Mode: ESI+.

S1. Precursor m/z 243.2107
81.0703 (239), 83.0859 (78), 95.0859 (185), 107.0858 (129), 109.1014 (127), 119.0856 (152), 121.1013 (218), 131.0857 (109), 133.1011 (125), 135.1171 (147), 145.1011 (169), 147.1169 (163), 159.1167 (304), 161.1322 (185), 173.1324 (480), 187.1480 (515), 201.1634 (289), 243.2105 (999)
Fragments with one fitting formula: 173.1324 C13H17+, 159.1167 C12H15+, 147.1169 C11H15+, 145.1011 C11H13+, 135.1171 C10H15+, 131.0857 C10H11+, 119.0856 C9H11+, 109.1014 C8H13+, 107.0858 C8H11+, 95.0859 C7H11+, 83.0859 C6H11+, 81.0703 C6H9+. RT = 5.6 min

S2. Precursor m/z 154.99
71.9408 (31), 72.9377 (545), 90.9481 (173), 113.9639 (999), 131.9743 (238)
Likely inorganic or metal-containing ion. Estimated probability 0.80. RT = 5.6 min

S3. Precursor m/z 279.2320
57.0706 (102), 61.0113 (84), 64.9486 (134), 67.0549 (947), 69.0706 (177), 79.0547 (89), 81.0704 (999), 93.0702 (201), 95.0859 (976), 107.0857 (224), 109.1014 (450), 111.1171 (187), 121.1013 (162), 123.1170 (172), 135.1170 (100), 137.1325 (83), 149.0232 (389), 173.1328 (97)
Fragments with one fitting formula: 137.1325 C10H17+, 135.1170 C10H15+, 123.1170 C9H15+, 111.1171 C8H15+, 109.1014 C8H13+, 107.0857 C8H11+, 95.0859 C7H11+, 93.0702 C7H9+, 81.0704 C6H9+, 79.0547 C6H7+, 67.0549 C5H7+. RT = 5.6 min

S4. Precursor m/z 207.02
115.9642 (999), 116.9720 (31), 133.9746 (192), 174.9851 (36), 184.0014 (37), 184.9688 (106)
Likely inorganic or metal-containing ion. Estimated probability 0.80. RT = 5.6 min

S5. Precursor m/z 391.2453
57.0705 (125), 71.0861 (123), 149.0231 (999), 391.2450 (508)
Fragments with one fitting formula: 149.0231 C8H5O3+, 71.0861 C5H11+. RT = 5.6 min

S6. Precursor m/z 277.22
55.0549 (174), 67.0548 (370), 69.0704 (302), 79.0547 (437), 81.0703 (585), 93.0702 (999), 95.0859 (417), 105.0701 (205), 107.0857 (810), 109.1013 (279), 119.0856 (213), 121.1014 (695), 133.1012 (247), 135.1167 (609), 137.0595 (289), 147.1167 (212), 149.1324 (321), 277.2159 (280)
Fragments with one fitting formula: 69.0704 C5H9+, 67.0548 C5H7+. RT = 5.6 min

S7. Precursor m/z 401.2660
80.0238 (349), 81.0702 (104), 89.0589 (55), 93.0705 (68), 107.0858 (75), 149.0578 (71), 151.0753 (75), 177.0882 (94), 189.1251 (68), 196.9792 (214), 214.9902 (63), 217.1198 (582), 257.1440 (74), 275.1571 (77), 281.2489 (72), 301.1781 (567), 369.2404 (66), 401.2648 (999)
Fragments with one fitting formula: 107.0858 C8H11+, 93.0705 C7H9+, 81.0702 C6H9+. RT = 5.6 min

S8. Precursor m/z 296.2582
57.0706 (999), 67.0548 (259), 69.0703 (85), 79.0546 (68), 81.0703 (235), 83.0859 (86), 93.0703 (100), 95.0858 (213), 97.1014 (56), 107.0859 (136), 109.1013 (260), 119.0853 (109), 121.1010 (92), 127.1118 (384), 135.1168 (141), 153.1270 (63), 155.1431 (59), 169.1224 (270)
Fragments with one fitting formula: 169.1224 C10H17O2+, 155.1431 C10H19O+, 135.1168 C10H15+, 127.1118 C8H15O+, 109.1013 C8H13+, 107.0859 C8H11+, 97.1014 C7H13+, 95.0858 C7H11+, 93.0703 C7H9+, 83.0859 C6H11+, 81.0703 C6H9+, 79.0546 C6H7+, 69.0703 C5H9+, 67.0548 C5H7+. RT = 5.6 min

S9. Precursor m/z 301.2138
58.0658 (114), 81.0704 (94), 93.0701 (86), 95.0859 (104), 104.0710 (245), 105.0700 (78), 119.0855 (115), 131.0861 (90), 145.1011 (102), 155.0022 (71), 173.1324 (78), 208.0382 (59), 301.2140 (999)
Fragments with one fitting formula: 119.0855 C9H11+, 105.0700 C8H9+, 104.0710 C4H10NO2+, 95.0859 C7H11+, 93.0701 C7H9+, 81.0704 C6H9+. RT = 5.6 min

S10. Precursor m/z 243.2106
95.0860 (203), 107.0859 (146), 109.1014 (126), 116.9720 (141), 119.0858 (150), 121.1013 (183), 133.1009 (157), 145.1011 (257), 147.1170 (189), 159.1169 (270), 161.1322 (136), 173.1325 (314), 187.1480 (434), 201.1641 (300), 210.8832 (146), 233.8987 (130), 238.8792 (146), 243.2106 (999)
Fragments with one fitting formula: 173.1325 C13H17+, 159.1169 C12H15+, 147.1170 C11H15+, 145.1011 C11H13+, 119.0858 C9H11+, 109.1014 C8H13+, 107.0859 C8H11+, 95.0860 C7H11+. RT = 5.6 min

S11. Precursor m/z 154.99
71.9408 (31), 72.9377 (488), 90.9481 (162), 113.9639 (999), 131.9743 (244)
Likely inorganic or metal-containing ion. Estimated probability 0.80. RT = 5.6 min

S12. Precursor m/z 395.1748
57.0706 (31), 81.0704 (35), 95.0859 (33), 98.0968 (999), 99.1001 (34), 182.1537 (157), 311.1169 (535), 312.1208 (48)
Fragments with one fitting formula: 98.0968 C6H12N+. RT = 5.7 min

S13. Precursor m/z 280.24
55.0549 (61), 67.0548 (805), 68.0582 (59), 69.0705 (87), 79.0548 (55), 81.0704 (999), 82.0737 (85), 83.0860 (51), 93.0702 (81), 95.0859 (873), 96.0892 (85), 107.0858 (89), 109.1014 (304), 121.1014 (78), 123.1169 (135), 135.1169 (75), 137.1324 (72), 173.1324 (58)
Fragments with one fitting formula: 137.1324 C10H17+, 135.1169 C10H15+, 123.1169 C9H15+, 109.1014 C8H13+, 107.0858 C8H11+, 95.0859 C7H11+, 93.0702 C7H9+, 83.0860 C6H11+, 81.0704 C6H9+, 79.0548 C6H7+, 69.0705 C5H9+, 67.0548 C5H7+. RT = 5.7 min

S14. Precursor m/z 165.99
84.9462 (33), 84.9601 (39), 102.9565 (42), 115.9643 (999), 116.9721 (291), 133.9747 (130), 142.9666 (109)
Likely inorganic or metal-containing ion. Estimated probability 0.80. RT = 5.7 min

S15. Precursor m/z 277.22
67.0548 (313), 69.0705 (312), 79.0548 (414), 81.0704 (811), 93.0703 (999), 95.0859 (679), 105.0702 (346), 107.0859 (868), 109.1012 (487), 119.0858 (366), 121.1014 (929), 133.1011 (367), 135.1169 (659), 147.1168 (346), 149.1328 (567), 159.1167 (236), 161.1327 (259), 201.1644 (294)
Fragments with one fitting formula: 69.0705 C5H9+, 67.0548 C5H7+. RT = 5.7 min

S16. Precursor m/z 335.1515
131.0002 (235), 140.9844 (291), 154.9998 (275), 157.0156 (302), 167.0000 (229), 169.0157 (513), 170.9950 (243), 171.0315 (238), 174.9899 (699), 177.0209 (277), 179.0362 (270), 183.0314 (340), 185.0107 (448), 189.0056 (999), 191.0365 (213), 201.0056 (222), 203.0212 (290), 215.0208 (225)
Reads as nickel adduct ion (NiC16H27N3O+). Estimated probability 0.84. RT = 5.7 min

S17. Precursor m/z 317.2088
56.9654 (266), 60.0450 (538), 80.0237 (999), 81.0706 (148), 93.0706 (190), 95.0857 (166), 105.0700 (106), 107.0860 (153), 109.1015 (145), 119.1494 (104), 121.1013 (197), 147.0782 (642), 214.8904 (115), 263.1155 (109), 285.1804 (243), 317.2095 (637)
Fragments with one fitting formula: 109.1015 C8H13+, 107.0860 C8H11+, 105.0700 C8H9+, 95.0857 C7H11+, 60.0450 C2H6NO+. RT = 5.7 min

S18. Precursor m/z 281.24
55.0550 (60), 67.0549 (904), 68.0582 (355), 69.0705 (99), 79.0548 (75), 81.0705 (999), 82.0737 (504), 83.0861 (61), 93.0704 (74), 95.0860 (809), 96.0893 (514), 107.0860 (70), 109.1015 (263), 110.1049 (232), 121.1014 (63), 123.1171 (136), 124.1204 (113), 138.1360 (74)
Fragments with one fitting formula: 81.0705 C6H9+, 79.0548 C6H7+. RT = 5.7 min

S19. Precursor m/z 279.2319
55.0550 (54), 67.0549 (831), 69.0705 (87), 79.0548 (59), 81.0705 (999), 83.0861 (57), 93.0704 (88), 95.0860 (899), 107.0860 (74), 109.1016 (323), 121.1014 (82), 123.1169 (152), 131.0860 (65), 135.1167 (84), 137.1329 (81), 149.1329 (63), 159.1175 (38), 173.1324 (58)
Fragments with one fitting formula: 149.1329 C11H17+, 137.1329 C10H17+, 135.1167 C10H15+, 123.1169 C9H15+, 109.1016 C8H13+, 107.0860 C8H11+, 95.0860 C7H11+, 93.0704 C7H9+, 83.0861 C6H11+, 81.0705 C6H9+, 79.0548 C6H7+, 69.0705 C5H9+. RT = 5.7 min

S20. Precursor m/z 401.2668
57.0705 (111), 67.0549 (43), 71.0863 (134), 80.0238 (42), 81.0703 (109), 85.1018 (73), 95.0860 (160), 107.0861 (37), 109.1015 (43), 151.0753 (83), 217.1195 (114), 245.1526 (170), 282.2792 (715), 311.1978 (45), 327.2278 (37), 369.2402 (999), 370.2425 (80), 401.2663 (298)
Fragments with one fitting formula: 95.0860 C7H11+, 85.1018 C6H13+, 81.0703 C6H9+. RT = 5.7 min

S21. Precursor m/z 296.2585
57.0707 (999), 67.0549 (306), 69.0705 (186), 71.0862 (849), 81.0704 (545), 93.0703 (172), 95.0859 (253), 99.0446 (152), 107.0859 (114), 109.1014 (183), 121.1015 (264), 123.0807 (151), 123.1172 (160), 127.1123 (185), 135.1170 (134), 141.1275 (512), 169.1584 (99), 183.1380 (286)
Fragments with one fitting formula: 141.1275 C9H17O+, 135.1170 C10H15+, 127.1123 C8H15O+, 123.1172 C9H15+, 123.0807 C8H11O+, 109.1014 C8H13+, 107.0859 C8H11+, 99.0446 C5H7O2+, 95.0859 C7H11+, 93.0703 C7H9+, 81.0704 C6H9+, 71.0862 C5H11+, 69.0705 C5H9+. RT = 5.7 min

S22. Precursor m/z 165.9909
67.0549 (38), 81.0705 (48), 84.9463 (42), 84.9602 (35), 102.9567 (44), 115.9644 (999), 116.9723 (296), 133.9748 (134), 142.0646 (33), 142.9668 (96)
Likely inorganic or metal-containing ion. Estimated probability 0.80. RT = 5.7 min

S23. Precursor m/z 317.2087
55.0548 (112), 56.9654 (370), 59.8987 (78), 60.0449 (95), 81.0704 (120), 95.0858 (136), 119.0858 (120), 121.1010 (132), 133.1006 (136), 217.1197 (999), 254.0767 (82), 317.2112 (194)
Fragments with one fitting formula: 119.0858 C9H11+, 95.0858 C7H11+, 81.0704 C6H9+, 60.0449 C2H6NO+. RT = 5.7 min

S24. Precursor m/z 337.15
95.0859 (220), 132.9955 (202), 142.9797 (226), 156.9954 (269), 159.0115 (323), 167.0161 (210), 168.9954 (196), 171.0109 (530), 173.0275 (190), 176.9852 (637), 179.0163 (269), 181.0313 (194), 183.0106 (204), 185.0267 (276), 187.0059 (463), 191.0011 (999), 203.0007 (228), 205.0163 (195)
Fragments with one fitting formula: 95.0859 C7H11+. RT = 5.7 min

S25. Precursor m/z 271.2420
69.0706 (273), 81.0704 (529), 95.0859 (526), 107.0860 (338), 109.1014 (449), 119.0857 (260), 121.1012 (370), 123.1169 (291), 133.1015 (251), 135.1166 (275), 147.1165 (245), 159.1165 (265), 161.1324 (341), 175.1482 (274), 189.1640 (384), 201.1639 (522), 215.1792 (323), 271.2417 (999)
Fragments with one fitting formula: 161.1324 C12H17+, 135.1166 C10H15+, 123.1169 C9H15+, 119.0857 C9H11+, 109.1014 C8H13+, 107.0860 C8H11+, 95.0859 C7H11+, 81.0704 C6H9+. RT = 5.7 min

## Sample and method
Organism: Euphorbiaceae
MS platform: Q-Exactive Plus
Preparation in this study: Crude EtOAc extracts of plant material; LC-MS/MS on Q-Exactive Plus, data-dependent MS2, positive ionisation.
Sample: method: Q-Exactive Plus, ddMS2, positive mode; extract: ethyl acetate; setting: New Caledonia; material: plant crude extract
Study: New Caledonian Euphorbiaceae part2
